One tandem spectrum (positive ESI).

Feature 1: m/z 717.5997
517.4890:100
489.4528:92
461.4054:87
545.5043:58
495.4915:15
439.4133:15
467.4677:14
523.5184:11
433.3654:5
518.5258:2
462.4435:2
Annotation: The ion is C43H82NaO6+. This scan alone may not settle the call. Eluted at 25.9 min.

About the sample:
Source: Homo sapiens
MS platform: LTQ Velos ETD
Sample: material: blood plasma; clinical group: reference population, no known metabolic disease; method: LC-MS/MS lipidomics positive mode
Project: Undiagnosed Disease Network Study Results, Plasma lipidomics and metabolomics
